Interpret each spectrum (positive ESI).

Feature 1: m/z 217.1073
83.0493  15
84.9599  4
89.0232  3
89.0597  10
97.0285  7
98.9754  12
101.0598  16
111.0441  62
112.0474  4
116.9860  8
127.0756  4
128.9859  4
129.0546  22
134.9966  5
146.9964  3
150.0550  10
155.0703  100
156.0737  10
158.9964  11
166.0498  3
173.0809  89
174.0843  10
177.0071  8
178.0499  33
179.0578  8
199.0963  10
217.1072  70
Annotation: Fragment formulas: 173.0809 C8H13O4+, 155.0703 C8H11O3+, 129.0546 C6H9O3+, 111.0441 C6H7O2+, 101.0598 C5H9O2+, 83.0493 C5H7O+. Tentatively Lactone G (AA-DEG), O=C1CCCCC(=O)OCCOCCO1 (C10H16O5, [M+H]+). Estimated probability 0.61. It comes off at 140 s.
Possible structures for C10H16O5 [M+H]+ (probability): Lactone G (AA-DEG), O=C1CCCCC(=O)OCCOCCO1, p=0.61; none of these, p=0.39

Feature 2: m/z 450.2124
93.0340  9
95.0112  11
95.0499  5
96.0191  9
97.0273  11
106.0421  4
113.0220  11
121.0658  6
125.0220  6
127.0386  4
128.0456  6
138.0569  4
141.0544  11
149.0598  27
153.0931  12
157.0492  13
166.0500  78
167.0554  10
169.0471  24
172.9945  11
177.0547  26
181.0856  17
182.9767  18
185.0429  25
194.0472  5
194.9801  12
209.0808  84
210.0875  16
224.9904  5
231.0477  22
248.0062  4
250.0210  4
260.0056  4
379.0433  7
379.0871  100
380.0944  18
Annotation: Fragment formulas: 209.0808 C11H13O4+, 177.0547 C10H9O3+, 166.0500 C8H8NO3+, 149.0598 C9H9O2+. Tentative composition C23H32NO8+. It comes off at 141 s.

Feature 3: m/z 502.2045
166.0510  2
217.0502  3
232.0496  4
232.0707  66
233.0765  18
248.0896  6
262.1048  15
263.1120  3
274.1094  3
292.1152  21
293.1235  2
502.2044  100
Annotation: Assigned ions: 292.1152 C13H19NNaO5+, 262.1048 C12H17NNaO4+, 248.0896 C11H15NNaO4+, 217.0502 C12H9O4+. Ion C24H33NNaO9+, likely [M+Na]+ of C24H33NO9; structure open. Estimated probability 0.78. It comes off at 141 s.
Possible structures for C24H33NO9 [M+Na]+ (probability): COc1cc(C(NCCO)C(CO)Oc2c(OC)cc(C=CCO)cc2OC)cc(OC)c1O (in silico), p=0.20; none of these, p=0.80

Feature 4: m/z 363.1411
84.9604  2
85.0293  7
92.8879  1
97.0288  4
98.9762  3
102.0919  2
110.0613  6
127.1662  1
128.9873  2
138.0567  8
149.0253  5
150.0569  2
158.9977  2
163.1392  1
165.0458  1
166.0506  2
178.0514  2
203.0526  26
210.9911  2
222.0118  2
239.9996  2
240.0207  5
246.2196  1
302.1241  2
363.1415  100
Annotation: Ion C17H24NaO7+, likely [M+Na]+ of C17H24O7; structure open. A better scan would help confirm this. Estimated probability 0.90. It comes off at 141 s.

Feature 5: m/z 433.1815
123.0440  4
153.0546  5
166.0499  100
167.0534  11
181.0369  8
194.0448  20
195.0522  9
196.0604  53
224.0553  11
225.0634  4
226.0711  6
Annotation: Fragment formulas: 224.0553 C10H10NO5+, 196.0604 C9H10NO4+, 194.0448 C9H8NO4+, 166.0499 C8H8NO3+. Ion C18H29N2O10+, likely [M+NH4]+ of C18H25NO10; structure open. Estimated probability 0.81. It comes off at 142 s.

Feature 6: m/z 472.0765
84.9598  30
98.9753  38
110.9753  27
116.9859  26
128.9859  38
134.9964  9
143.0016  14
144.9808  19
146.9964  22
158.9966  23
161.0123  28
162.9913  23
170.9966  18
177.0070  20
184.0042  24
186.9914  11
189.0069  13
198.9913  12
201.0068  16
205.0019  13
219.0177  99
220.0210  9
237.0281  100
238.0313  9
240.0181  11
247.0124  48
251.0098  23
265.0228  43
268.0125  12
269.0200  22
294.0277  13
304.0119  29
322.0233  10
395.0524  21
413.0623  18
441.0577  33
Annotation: Likely metal adduct ion. Estimated probability 0.78. It comes off at 142 s.

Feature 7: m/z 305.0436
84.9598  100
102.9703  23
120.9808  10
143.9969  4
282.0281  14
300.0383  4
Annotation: Likely inorganic or metal-containing ion. Estimated probability 0.80. It comes off at 144 s.

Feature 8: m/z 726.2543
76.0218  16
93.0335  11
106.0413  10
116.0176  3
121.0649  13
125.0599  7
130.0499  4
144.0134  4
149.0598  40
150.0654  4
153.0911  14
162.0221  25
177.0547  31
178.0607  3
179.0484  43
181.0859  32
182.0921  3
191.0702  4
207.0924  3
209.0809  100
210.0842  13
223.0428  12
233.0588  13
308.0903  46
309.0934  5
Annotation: Peaks explained: 308.0903 C10H18N3O6S+, 209.0809 C11H13O4+. Tentative composition C32H44N3O14S+. Estimated probability 0.84. It comes off at 145 s.
Possible structures for C32H43N3O14S [M+H]+ (probability): COc1cc(C(SCC(NC(=O)CCC(N)C(=O)O)C(=O)NCC(=O)O)C(CO)Oc2c(OC)cc(C=CCO)cc2OC)cc(OC)c1O (in silico), p=0.12; none of these, p=0.88

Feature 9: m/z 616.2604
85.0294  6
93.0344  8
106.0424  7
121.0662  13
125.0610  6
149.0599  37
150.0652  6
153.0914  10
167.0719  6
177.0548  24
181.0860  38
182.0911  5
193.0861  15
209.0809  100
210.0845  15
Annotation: Main product ions: 209.0809 C11H13O4+, 181.0860 C10H13O3+. [M+NH4]+ of C28H38O14; a weak lead is COc1cc(C(O)C(COC2OC(CO)C(O)C(O)C2O)Oc2c(OC)cc(C=CCO)cc2OC)cc(OC)c1O or something close to it. Estimated probability 0.52. It comes off at 145 s.
Possible structures for C28H38O14 [M+NH4]+ (probability): COc1cc(C(O)C(COC2OC(CO)C(O)C(O)C2O)Oc2c(OC)cc(C=CCO)cc2OC)cc(OC)c1O, p=0.07; COc1cc(C=CCO)cc(OC)c1OC(CO)C(O)c1cc(OC)c(OC2OC(CO)C(O)C(O)C2O)c(OC)c1, p=0.04; COc1cc(C(O)C(COC2C(O)OC(CO)C(O)C2O)Oc2c(OC)cc(C=CCO)cc2OC)cc(OC)c1O, p=0.03; none of these, p=0.86

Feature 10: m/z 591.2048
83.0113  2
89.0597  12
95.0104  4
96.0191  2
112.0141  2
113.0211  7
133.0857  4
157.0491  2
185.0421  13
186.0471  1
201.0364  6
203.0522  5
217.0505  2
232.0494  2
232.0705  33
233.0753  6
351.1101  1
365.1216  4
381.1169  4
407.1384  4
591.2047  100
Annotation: Assigned ions: 185.0421 C6H10NaO5+, 89.0597 C4H9O2+. Ion C27H36NaO13+, likely [M+Na]+ of C27H36O13; structure open. Estimated probability 0.99. It comes off at 146 s.
Possible structures for C27H36O13 [M+Na]+ (probability): Citrusin B, COc1cc(C(O)C(CO)Oc2c(OC)cc(C=CCO)cc2OC)ccc1OC1OC(CO)C(O)C(O)C1O, p=0.06; COc1cc(C(O)C(COC2OC(CO)C(O)C(O)C2O)Oc2c(OC)cc(C=CCO)cc2OC)ccc1O, p=0.05; Guaiacylglycerol beta-sinapyl ether 7-O-glucoside, COc1cc(C(OC2OC(CO)C(O)C(O)C2O)C(CO)Oc2c(OC)cc(C=CCO)cc2OC)ccc1O, p=0.05; none of these, p=0.84

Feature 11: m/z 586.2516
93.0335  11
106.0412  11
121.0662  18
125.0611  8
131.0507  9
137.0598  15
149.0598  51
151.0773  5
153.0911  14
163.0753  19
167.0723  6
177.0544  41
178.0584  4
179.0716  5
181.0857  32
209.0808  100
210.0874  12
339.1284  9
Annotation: Fragments: 209.0808 C11H13O4+, 181.0857 C10H13O3+, 177.0544 C10H9O3+, 163.0753 C10H11O2+, 149.0598 C9H9O2+, 137.0598 C8H9O2+. [M+NH4]+ of C27H36O13; a weak lead is Citrusin B, COc1cc(C(O)C(CO)Oc2c(OC)cc(C=CCO)cc2OC)ccc1OC1OC(CO)C(O)C(O)C1O or something close to it. Estimated probability 0.52. It comes off at 146 s.
Possible structures for C27H36O13 [M+NH4]+ (probability): Citrusin B, COc1cc(C(O)C(CO)Oc2c(OC)cc(C=CCO)cc2OC)ccc1OC1OC(CO)C(O)C(O)C1O, p=0.29; Guaiacylglycerol beta-sinapyl ether 7-O-glucoside, COc1cc(C(OC2OC(CO)C(O)C(O)C2O)C(CO)Oc2c(OC)cc(C=CCO)cc2OC)ccc1O, p=0.11; COc1cc(C(O)C(CO)Oc2c(OC)cc(C=CCOC3OC(CO)C(O)C(O)C3O)cc2OC)ccc1O, p=0.03; none of these, p=0.57

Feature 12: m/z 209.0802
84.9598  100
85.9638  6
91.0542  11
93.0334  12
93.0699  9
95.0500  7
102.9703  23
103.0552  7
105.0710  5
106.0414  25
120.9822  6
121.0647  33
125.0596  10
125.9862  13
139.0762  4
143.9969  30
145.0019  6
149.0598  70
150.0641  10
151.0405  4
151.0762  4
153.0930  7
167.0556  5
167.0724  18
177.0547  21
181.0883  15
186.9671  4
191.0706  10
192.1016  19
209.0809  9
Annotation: Fragment formulas: 177.0547 C10H9O3+, 149.0598 C9H9O2+, 125.0596 C7H9O2+, 121.0647 C8H9O+, 93.0334 C6H5O+, 91.0542 C7H7+. The ion is C11H13O4+. It comes off at 146 s.

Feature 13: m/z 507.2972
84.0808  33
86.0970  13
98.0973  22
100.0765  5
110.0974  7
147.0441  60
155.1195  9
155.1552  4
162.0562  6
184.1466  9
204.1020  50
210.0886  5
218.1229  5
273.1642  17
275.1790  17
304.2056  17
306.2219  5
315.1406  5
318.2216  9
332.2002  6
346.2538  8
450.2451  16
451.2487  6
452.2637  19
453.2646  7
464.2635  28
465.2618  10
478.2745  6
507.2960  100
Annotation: Main product ions: 204.1020 C12H14NO2+, 147.0441 C9H7O2+, 98.0973 C6H12N+, 84.0808 C5H10N+. Ion C29H39N4O4+, likely [M+H]+ of C29H38N4O4; structure open. Estimated probability 0.84. It comes off at 147 s.

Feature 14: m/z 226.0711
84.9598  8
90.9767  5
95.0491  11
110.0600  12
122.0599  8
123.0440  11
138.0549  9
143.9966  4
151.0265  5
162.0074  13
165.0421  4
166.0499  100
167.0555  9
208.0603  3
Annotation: Fragments: 166.0499 C8H8NO3+, 110.0600 C6H8NO+. Tentatively HDMBOA, COc1ccc2c(c1)OC(O)C(=O)N2OC (C10H11NO5, [M+H]+). Estimated probability 0.64. It comes off at 147 s.
Possible structures for C10H11NO5 [M+H]+ (probability): HDMBOA, COc1ccc2c(c1)OC(O)C(=O)N2OC, p=0.64; 4-hydroxy-2,7-dimethoxy-1,4-benzoxazin-3-one, COc1ccc2c(c1)OC(OC)C(=O)N2O, p=0.04; COC(=O)C(=O)Nc1cc(OC)ccc1O (in silico), p=0.03; none of these, p=0.29

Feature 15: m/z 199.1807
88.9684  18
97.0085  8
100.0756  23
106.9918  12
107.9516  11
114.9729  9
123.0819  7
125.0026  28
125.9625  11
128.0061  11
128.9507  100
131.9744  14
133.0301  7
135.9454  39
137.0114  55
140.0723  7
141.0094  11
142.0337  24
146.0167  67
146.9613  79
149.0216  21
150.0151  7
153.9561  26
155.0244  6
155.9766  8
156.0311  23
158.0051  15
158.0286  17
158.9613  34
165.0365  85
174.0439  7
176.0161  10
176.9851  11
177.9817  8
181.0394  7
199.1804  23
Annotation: Tentative composition C11H23N2O+. This spectrum alone may not be enough to confirm it. Some main peaks are unassigned, so the spectrum may be mixed. It comes off at 149 s.

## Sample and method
Source: Zea mays with Bacillus subtilis
Mass spectrometer: Q-Exactive
Preparation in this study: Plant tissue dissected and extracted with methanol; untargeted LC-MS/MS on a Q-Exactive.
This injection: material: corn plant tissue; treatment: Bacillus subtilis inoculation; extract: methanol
Project: Corn-Bacillus Interaction V
Accession: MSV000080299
